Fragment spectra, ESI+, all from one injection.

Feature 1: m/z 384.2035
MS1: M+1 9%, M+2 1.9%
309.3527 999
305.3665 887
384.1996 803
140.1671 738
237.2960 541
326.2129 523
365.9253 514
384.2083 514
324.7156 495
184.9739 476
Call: Reads as multiply charged ion. This ion alone may not settle the call. Estimated probability 0.90. Retention 4.3 min. CE 15.

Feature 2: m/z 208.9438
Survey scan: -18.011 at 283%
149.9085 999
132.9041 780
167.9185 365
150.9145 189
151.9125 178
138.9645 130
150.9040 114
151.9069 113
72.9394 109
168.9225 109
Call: Reads as inorganic or metal-containing ion. Estimated probability 0.80. Retention 3.7 min. CE 15.

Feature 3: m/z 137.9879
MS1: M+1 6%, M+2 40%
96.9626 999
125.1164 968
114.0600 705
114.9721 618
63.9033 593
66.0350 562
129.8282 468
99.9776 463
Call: Reads as inorganic or metal-containing ion. This scan alone may not settle the call. Estimated probability 0.78. Retention 4.1 min. CE 15.

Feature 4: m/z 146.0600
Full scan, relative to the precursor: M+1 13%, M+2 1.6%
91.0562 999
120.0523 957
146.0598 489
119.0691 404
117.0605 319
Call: Ion formula probably C9H8NO+. This scan alone may not settle the call. Some main peaks are unassigned, so the spectrum may be mixed. Retention 1.3 min. CE 15.

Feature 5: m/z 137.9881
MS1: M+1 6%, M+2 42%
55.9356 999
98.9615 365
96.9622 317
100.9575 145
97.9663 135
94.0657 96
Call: Reads as inorganic or metal-containing ion. Estimated probability 0.80. Retention 3.2 min. CE 15.

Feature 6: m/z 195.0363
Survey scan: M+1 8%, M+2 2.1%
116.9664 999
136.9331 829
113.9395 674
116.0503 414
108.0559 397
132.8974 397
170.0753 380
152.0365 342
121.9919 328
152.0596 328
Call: Reads as inorganic or metal-containing ion. This scan alone may not settle the call. Estimated probability 0.78. Retention 2.1 min. CE 15.

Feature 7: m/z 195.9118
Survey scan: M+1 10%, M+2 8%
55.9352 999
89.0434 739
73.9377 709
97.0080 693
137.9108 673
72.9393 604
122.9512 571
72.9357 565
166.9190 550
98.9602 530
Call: Reads as inorganic or metal-containing ion. This scan alone may not settle the call. Estimated probability 0.78. Retention 4.3 min. CE 15.

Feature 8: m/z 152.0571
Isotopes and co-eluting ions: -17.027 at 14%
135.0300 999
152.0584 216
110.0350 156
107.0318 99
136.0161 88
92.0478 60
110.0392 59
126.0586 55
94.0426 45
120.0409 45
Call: Ion formula C5H6N5O+; adduct and structure open. Likely class: Imidazopyrimidines. This scan alone may not settle the call. Estimated probability 0.94. Retention 1.6 min. CE 15.
Assigned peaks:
- 110.0350: C4H4N3O+ (loss of CH2N2)
- 135.0300: C5H3N4O+ (loss of NH3)
- 152.0584: precursor

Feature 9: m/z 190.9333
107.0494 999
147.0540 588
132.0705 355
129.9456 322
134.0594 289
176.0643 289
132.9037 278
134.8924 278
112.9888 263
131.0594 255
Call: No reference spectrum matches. No formula scored well. Retention 3.6 min. CE 15.

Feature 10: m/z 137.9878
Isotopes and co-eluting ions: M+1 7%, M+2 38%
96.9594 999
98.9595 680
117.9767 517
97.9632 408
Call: Reads as inorganic or metal-containing ion. This scan alone may not settle the call. Estimated probability 0.78. Retention 4.2 min. CE 15.

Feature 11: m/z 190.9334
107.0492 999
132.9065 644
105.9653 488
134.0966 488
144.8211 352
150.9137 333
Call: Reads as inorganic or metal-containing ion. This scan alone may not settle the call. Estimated probability 0.78. Retention 2.8 min. CE 15.

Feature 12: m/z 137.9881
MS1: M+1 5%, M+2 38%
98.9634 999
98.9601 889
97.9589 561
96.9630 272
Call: Reads as inorganic or metal-containing ion. Estimated probability 0.80. Retention 3.8 min. CE 15.

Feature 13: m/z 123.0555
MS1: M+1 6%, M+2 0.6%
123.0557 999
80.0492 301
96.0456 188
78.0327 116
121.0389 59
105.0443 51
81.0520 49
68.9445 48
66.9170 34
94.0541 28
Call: Nicotinamide, NC(=O)c1cccnc1; C6H6N2O, [M+H]+. No standard was run. Likely class: Pyridines and derivatives. This scan alone may not settle the call. Estimated probability 0.93. Retention 1.3 min. CE 15.
Assigned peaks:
- 80.0492: C5H6N+ (loss of HNCO)
- 96.0456: C5H6NO+ (loss of HCN)
- 105.0443: C6H5N2+ (loss of H2O)
- 123.0557: precursor
Structure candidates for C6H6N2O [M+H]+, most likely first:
- 0.93 Nicotinamide, NC(=O)c1cccnc1
- 0.07 something else

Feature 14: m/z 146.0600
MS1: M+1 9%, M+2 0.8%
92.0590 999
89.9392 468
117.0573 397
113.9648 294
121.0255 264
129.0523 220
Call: Ion formula probably C9H8NO+. This scan alone may not settle the call. Some main peaks are unassigned, so the spectrum may be mixed. Retention 1.4 min. CE 15.

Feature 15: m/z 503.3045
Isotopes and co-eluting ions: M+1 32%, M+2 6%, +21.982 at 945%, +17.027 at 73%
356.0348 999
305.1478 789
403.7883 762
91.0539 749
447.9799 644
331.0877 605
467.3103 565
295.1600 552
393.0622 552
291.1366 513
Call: Ion formula probably C22H47O12+. This scan alone may not settle the call. Some main peaks are unassigned, so the spectrum may be mixed. Retention 2.7 min. CE 15.

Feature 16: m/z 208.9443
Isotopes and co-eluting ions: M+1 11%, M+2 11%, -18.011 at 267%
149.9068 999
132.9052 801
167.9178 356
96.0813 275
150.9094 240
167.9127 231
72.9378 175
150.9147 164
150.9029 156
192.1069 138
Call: Reads as inorganic or metal-containing ion. Estimated probability 0.80. Retention 4.0 min. CE 15.

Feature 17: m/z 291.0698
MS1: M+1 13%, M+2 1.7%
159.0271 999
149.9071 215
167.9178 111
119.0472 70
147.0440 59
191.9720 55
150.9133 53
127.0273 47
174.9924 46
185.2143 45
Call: Likely Inosine, O=c1nc[nH]c2c1ncn2C1OC(CO)C(O)C1O (C10H12N4O5, [M+Na]+). Likely class: Purine nucleosides. This ion alone may not settle the call. Estimated probability 0.80. Retention 1.5 min. CE 15.
Assigned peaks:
- 119.0472: C6H8NaO+
- 127.0273: C6H4N2Na+
- 159.0271: C4H8NaO5+

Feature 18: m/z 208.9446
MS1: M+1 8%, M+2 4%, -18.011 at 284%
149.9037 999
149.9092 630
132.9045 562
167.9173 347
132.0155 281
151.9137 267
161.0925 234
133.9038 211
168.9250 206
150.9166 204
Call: Reads as inorganic or metal-containing ion. This scan alone may not settle the call. Estimated probability 0.78. Retention 3.9 min. CE 15.

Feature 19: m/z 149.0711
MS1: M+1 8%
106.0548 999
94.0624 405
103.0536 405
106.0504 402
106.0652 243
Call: Ion formula C8H9N2O+; adduct and structure open. This scan alone may not settle the call. Some main peaks are unassigned, so the spectrum may be mixed. Retention 3.6 min. CE 15.

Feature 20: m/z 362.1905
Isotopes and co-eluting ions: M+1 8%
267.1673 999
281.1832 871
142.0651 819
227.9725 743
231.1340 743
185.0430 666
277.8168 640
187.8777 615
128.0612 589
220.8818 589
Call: Reads as multiply charged ion. This ion alone may not settle the call. Estimated probability 0.90. Retention 3.9 min. CE 15.

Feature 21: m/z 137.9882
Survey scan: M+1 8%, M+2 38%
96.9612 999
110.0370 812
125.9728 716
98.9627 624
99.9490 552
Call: Reads as inorganic or metal-containing ion. This scan alone may not settle the call. Estimated probability 0.78. Retention 3.7 min. CE 15.

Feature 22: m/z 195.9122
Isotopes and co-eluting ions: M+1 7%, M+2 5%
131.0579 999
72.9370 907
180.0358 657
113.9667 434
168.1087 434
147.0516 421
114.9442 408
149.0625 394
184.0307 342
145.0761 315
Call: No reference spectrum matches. No formula scored well. Retention 3.6 min. CE 15.

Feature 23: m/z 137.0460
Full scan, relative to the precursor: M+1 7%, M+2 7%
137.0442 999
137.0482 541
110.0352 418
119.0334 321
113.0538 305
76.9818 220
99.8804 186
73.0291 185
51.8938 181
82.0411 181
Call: Ion formula C5H5N4O+; adduct and structure open. This scan alone may not settle the call. Retention 1.8 min. CE 15.

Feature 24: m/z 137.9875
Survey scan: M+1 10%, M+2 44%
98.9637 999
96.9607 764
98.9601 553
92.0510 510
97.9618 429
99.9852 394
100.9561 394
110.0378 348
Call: Reads as inorganic or metal-containing ion. This scan alone may not settle the call. Estimated probability 0.78. Retention 2.5 min. CE 15.

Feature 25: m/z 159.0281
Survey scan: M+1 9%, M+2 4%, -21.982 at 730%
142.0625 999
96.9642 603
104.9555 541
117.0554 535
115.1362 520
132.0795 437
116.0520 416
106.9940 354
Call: Ion formula probably C5H4N4NaO+. This ion alone may not settle the call. Some main peaks are unassigned, so the spectrum may be mixed. Retention 1.4 min. CE 15.

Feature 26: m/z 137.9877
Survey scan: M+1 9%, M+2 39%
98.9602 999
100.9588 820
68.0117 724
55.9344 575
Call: Reads as inorganic or metal-containing ion. This scan alone may not settle the call. Estimated probability 0.78. Retention 2.7 min. CE 15.

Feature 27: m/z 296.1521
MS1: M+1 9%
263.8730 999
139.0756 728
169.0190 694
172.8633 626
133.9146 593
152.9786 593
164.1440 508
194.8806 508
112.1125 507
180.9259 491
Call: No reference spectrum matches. No formula scored well. Retention 3.0 min. CE 15.

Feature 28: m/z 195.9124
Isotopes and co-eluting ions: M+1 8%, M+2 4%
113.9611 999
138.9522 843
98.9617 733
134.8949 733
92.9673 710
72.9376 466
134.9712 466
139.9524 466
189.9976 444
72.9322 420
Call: Reads as inorganic or metal-containing ion. This scan alone may not settle the call. Estimated probability 0.78. Retention 4.2 min. CE 15.

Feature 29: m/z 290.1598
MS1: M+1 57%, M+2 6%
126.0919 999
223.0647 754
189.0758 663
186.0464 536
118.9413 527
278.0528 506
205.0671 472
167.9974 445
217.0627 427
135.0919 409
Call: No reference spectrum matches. No formula scored well. Retention 2.2 min. CE 15.

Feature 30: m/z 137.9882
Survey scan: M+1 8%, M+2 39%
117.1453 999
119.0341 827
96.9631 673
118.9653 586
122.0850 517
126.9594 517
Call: Reads as inorganic or metal-containing ion. This scan alone may not settle the call. Estimated probability 0.78. Retention 3.0 min. CE 15.

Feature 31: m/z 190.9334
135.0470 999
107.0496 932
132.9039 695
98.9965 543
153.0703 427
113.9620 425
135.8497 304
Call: Reads as inorganic or metal-containing ion. This scan alone may not settle the call. Estimated probability 0.78. Retention 2.7 min. CE 15.

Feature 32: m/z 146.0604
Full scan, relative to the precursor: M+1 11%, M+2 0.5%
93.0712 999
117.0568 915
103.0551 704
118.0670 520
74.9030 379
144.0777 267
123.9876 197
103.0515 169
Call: Ion formula probably C9H8NO+. This scan alone may not settle the call. Retention 1.9 min. CE 15.

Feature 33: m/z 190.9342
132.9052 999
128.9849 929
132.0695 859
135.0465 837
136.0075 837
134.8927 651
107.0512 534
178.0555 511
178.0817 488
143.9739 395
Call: Reads as inorganic or metal-containing ion. This scan alone may not settle the call. Estimated probability 0.70. Retention 3.0 min. CE 15.

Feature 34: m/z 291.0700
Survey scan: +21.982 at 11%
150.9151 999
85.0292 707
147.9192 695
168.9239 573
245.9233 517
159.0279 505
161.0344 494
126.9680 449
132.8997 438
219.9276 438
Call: Ion formula probably C10H12N4NaO5+. This scan alone may not settle the call. Some main peaks are unassigned, so the spectrum may be mixed. Retention 1.8 min. CE 15.

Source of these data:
Acquired on: Waters SYNAPT G2-S
